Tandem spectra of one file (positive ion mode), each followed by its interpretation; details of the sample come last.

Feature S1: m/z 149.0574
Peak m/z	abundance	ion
77.033	4
81.029	5	C3H6NaO+ loss of C4H4O
90.899	3
95.047	6
103.019	4
105.030	100	C5H6NaO+ loss of C2H4O
106.034	11
125.956	5
149.058	22	C7H10NaO2+ precursor
Call: Best ion formula, uncertain: C7H10NaO2+. A better scan would help confirm this. Observed at 1 s.

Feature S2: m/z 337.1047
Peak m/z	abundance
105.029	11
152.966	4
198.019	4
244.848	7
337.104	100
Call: Best ion formula, uncertain: C18H18NaO5+. A better scan would help confirm this. Observed at 3 s.

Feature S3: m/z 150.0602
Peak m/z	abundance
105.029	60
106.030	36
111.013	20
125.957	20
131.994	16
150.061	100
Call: Best ion formula, uncertain: C7H10NaO2+. What was isolated is the M+1 isotope of that ion. Observed at 9 s.

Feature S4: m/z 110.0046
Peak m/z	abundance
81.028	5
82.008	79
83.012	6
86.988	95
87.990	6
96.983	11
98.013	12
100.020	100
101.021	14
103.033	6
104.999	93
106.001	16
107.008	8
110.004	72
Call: Best ion formula, uncertain: C5H4NS+. This ion alone may not settle the call. Much of the strong signal is not assigned to this ion. Observed at 12 s.

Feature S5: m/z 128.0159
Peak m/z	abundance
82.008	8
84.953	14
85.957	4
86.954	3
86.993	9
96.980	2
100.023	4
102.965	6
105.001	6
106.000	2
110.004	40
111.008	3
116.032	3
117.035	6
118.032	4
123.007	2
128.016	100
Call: C5H6NOS+; most likely C5H5NOS as [M+H]+. No structure assigned. Observed at 12 s.

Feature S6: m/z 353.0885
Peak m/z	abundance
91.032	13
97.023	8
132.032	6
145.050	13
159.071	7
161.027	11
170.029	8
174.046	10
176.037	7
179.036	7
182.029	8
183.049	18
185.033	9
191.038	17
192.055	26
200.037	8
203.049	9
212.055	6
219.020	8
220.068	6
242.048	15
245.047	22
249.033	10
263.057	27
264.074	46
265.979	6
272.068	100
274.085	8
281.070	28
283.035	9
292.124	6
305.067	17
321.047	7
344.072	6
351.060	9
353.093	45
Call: Formula candidates: C17H13N4O5+ (score 0.10, explains 89%). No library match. Observed at 14 s.

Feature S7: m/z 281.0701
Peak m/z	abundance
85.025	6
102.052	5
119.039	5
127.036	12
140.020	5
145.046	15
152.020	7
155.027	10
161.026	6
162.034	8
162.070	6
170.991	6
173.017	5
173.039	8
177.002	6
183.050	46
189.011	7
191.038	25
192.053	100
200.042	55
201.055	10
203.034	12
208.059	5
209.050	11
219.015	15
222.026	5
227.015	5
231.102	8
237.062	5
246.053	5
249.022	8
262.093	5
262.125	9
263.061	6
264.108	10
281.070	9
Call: Reads as calcium adduct ion (CaC12H17O5+). Observed at 14 s.

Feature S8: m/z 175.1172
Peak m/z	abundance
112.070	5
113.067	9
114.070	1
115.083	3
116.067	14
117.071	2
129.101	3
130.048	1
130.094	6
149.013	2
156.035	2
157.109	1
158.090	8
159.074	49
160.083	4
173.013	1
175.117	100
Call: The ion is C6H15N4O2+. Observed at 14 s.

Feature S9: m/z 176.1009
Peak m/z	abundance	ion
112.072	5
113.068	9
115.081	3
116.068	7
130.093	4
133.095	3
158.088	3
159.074	100	C6H11N2O3+ loss of NH3
160.076	5
176.100	28
Call: [M+H]+ of C6H13N3O3; best candidate, uncertain: Citrulline, NC(=O)NCCCC(N)C(=O)O. Class: Carboxylic acids and derivatives. A better scan would help confirm this. Observed at 15 s.
Ranked candidates for C6H13N3O3 [M+H]+: Citrulline, NC(=O)NCCCC(N)C(=O)O (63%); not listed (37%)

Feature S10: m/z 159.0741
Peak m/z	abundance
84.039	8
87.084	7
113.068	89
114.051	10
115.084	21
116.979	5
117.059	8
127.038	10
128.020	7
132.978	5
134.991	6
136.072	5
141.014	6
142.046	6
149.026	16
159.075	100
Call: Losses from the precursor: CO2 to 115.084, CH2O2 to 113.068. No confident formula. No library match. Observed at 15 s.

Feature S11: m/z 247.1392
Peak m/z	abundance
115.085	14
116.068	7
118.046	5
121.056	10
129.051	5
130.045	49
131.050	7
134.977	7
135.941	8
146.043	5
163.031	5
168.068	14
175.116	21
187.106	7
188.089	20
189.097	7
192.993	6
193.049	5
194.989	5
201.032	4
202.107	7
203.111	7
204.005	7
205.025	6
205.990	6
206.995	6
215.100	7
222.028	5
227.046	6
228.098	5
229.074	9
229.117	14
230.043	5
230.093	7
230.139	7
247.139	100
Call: The ion is C9H19N4O4+. A better scan would help confirm this. Observed at 20 s.

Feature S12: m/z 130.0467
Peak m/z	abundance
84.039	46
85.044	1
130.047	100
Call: The ion is C3H9NNaO3+. A better scan would help confirm this. Observed at 20 s.

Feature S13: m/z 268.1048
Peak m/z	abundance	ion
105.033	5	C7H5O+
136.059	100
137.042	13
152.039	8
186.002	5
207.963	8
209.089	5
215.026	7
217.918	9
226.970	7
238.985	6
259.059	7
262.147	7
268.102	55	C10H14N5O4+ precursor
Call: [M+H]+ of C10H13N5O4; a weak lead is Adenosine, Nc1ncnc2c1ncn2C1OC(CO)C(O)C1O or something close to it. A better scan would help confirm this. Observed at 24 s.
Ranked candidates for C10H13N5O4 [M+H]+: Adenosine, Nc1ncnc2c1ncn2C1OC(CO)C(O)C1O (22%); 2-(6-aminopurin-9-yl)-5-methoxyoxolane-3,4-diol, COC1OC(n2cnc3c(N)ncnc32)C(O)C1O (6%); Nc1nncc2c1ncn2C1OC(CO)C(O)C1O (3%); not listed (69%)

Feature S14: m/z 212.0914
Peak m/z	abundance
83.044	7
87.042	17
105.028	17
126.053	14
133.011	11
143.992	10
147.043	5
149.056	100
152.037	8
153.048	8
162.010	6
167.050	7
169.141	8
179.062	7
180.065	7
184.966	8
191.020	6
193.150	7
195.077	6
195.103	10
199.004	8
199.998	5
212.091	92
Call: Best ion formula, uncertain: C10H14NO4+. A better scan would help confirm this. Observed at 32 s.

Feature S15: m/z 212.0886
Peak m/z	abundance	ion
87.039	7
105.030	41	C5H6NaO+
113.960	6
126.057	11
149.056	67	C7H10NaO2+ loss of CH5NO2
150.067	6
165.082	6
167.102	10
168.003	5
170.990	8
182.079	8	C7H13NNaO3+ loss of CH2O
188.981	8
189.005	5
193.117	8
199.995	6
210.102	7
212.089	100	C8H15NNaO4+ precursor
Call: C8H15NNaO4+; most likely C8H15NO4 as [M+Na]+. No structure assigned. This ion alone may not settle the call. Observed at 33 s.

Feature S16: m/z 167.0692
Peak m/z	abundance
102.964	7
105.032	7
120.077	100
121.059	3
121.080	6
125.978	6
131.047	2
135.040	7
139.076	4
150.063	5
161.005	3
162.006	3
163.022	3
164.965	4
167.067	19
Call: Best ion formula, uncertain: C9H11O3+. A better scan would help confirm this. Much of the strong signal is not assigned to this ion. Observed at 36 s.

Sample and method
Species: Homo sapiens
Acquired on: maXis
This injection: material: skin; clinical group: healthy
Project: DrugMetabolism
